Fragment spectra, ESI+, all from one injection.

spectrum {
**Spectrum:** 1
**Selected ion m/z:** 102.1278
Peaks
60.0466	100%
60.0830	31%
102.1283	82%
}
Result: Best ion formula, uncertain: C6H16N+. Some main peaks are unassigned, so the spectrum may be mixed. Retention time: 174 s.

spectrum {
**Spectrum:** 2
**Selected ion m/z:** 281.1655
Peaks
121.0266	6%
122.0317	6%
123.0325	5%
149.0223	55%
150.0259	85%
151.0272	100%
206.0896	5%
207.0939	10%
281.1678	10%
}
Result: Best ion formula, uncertain: C16H23O4+. What was isolated is the M+2 isotope of that ion. Retention time: 179 s.

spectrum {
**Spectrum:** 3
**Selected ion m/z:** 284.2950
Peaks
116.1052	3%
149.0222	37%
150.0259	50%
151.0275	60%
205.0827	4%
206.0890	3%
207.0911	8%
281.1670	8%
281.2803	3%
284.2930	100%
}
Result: Best ion formula, uncertain: C18H38NO+. Some main peaks are unassigned, so the spectrum may be mixed. Retention time: 179 s.

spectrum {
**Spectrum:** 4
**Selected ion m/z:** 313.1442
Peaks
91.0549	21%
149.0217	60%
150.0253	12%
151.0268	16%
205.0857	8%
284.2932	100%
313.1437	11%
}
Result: Composition C19H21O4+; not identified further. A better scan would help confirm this. Some main peaks are unassigned, so the spectrum may be mixed. Retention time: 179 s.

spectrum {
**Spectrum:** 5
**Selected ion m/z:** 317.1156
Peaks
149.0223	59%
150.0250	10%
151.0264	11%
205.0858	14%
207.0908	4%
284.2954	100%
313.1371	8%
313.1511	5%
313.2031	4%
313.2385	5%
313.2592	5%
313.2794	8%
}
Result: Composition C16H22KO4+; not identified further. A better scan would help confirm this. Some main peaks are unassigned, so the spectrum may be mixed. Retention time: 179 s.

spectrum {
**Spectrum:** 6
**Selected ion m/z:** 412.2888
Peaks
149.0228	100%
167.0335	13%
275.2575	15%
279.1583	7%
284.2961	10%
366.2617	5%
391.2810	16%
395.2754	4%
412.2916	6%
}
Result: Ranked ion formulas (unconfirmed): C23H42NO3S+ (score 0.34, explains 49%). Retention time: 180 s.

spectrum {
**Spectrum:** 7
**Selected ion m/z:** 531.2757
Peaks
119.0853	67% C9H11+
133.0645	14% C9H9O+
149.0219	5%
235.1453	4%
263.1273	9% C15H19O4+
275.2585	4%
307.1169	6% C16H19O6+
391.2827	3%
397.2006	11% C24H29O5+
411.1805	7% C24H27O6+
412.3055	3%
531.2744	100% C33H39O6+ precursor
}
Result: Best ion formula, uncertain: C33H39O6+. This ion alone may not settle the call. Retention time: 180 s.

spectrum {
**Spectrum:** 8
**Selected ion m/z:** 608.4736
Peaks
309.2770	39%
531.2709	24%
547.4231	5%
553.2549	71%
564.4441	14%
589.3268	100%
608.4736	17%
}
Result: Composition C32H66NO9+; not identified further. A better scan would help confirm this. Some main peaks are unassigned, so the spectrum may be mixed. Retention time: 181 s.

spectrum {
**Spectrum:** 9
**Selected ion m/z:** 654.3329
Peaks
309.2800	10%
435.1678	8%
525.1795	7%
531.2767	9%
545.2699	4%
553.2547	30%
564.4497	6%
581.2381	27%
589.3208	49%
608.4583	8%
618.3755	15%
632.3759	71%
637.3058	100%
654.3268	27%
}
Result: Best ion formula, uncertain: C33H54NO8P2+. This spectrum alone may not be enough to confirm it. Retention time: 181 s.

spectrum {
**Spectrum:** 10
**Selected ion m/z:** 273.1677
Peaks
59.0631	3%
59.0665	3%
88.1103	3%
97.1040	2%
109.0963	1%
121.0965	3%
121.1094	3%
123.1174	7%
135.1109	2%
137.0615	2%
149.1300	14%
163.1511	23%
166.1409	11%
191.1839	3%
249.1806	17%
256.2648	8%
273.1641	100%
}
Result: By mass alone: 123.1174 C9H15+, 121.0965 C4H13N2O2+. Retention time: 182 s.

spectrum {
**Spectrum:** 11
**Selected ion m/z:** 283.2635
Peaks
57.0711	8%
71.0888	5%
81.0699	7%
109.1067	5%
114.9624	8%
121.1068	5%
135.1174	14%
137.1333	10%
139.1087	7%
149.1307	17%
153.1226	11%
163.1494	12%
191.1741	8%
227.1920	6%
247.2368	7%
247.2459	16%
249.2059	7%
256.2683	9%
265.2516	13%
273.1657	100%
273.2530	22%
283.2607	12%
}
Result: Composition C18H35O2+; not identified further. Some main peaks are unassigned, so the spectrum may be mixed. Retention time: 182 s.

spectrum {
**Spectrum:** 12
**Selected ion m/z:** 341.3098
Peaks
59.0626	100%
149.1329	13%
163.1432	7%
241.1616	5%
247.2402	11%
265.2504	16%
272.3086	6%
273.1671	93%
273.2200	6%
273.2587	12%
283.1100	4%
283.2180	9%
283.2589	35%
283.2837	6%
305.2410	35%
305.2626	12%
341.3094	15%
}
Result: Unknown. Retention time: 182 s.

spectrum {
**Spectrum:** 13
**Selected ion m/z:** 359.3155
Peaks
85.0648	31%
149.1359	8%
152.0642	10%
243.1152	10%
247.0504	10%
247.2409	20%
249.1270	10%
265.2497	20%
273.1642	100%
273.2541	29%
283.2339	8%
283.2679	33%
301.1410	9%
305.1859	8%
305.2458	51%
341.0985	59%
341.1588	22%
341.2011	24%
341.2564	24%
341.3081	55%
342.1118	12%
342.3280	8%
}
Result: Best ion formula, uncertain: C21H43O4+. Some main peaks are unassigned, so the spectrum may be mixed. Retention time: 182 s.

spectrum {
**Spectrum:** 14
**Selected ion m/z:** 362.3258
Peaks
57.0722	10%
71.0849	8% C5H11+
95.0839	5%
137.1308	5%
253.2509	32% C17H33O+
271.2636	7% C17H35O2+
273.1684	20%
283.2629	15% C18H35O2+
305.2419	7%
313.2686	5%
327.2893	100% C20H39O3+
341.0938	19%
341.1513	6%
341.2722	5%
341.3047	12%
342.1103	7%
345.2585	7%
345.3012	64% C20H41O4+
359.2056	24%
359.2863	5%
359.3767	24%
362.3257	12% C20H44NO4+ precursor
}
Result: Best ion formula, uncertain: C20H44NO4+. Retention time: 182 s.

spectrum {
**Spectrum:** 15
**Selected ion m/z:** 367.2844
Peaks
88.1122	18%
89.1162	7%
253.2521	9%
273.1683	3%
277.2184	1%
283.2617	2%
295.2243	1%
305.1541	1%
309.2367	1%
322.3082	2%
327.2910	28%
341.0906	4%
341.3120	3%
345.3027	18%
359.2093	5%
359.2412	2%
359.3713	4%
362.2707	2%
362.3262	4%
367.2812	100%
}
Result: Best ion formula, uncertain: C20H40NaO4+. This ion alone may not settle the call. Retention time: 183 s.

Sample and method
Organism: Mus musculus
Method: QTOF positive mode
Material: retinal tissue
Time: 1 year old
Sex: male
Data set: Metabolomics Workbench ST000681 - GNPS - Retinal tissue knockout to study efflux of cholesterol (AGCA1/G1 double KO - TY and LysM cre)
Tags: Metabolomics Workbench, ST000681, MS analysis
